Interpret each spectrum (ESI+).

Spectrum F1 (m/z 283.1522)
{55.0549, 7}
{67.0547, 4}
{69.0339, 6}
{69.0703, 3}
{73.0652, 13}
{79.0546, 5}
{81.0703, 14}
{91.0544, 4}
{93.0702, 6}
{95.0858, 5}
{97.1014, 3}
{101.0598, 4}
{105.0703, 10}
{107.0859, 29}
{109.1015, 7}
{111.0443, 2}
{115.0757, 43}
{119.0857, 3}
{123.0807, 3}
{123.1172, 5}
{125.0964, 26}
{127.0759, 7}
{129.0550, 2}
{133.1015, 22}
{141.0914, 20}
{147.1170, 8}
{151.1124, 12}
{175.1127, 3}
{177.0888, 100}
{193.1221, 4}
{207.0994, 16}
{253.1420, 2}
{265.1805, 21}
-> Fragments with one fitting formula: 147.1170 C11H15+, 141.0914 C8H13O2+, 133.1015 C10H13+, 127.0759 C7H11O2+, 125.0964 C8H13O+, 123.1172 C9H15+, 115.0757 C6H11O2+, 109.1015 C8H13+, 107.0859 C8H11+, 105.0703 C8H9+, 95.0858 C7H11+, 93.0702 C7H9+, 81.0703 C6H9+, 73.0652 C4H9O+, 69.0339 C4H5O+, 55.0549 C4H7+. Retention 357 s.

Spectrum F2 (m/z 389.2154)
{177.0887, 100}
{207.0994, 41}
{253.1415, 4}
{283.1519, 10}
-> Likely formula C15H28N6O6 ([M+H]+, ion C15H29N6O6+). Retention 368 s.
Fragment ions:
m/z 283.1519 C11H19N6O3+ loss of C4H10O3
m/z 253.1415 C10H17N6O2+ loss of C5H12O4
m/z 207.0994 C8H11N6O+ loss of C7H18O5
m/z 177.0887 C7H9N6+
Possible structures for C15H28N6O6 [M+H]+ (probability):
COCN(COC)c1nc(N(COC)COC)nc(N2COC(C)OC2)n1 10%
COCN(COC)c1nc(N(COC)COC)nc(N(COC)C(C)=O)n1 (in silico) 3%
none of these 87%

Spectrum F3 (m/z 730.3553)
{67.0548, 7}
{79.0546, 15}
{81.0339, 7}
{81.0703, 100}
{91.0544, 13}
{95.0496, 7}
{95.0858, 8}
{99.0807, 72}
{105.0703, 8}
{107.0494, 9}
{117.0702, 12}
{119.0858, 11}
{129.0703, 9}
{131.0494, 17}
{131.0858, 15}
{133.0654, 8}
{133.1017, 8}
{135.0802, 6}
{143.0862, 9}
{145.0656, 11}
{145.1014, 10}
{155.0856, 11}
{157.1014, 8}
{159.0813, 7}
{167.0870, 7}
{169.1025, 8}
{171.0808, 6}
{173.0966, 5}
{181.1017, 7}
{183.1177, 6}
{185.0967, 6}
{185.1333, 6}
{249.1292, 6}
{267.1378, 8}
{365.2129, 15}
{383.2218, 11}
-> Fragments with one fitting formula: 157.1014 C12H13+, 155.0856 C12H11+, 145.1014 C11H13+, 143.0862 C11H11+, 133.1017 C10H13+, 131.0858 C10H11+, 129.0703 C10H9+, 119.0858 C9H11+, 117.0702 C9H9+, 107.0494 C7H7O+, 105.0703 C8H9+, 99.0807 C6H11O+, 95.0858 C7H11+, 95.0496 C6H7O+, 91.0544 C7H7+, 81.0703 C6H9+, 81.0339 C5H5O+, 79.0546 C6H7+, 67.0548 C5H7+. Retention 366 s.

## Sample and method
Source given for the study: AH 48
Mass spectrometer: Q Exactive
Study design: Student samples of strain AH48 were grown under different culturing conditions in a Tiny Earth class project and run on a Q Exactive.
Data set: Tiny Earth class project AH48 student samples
Keywords: Tiny Earth, AH 48, student experiment
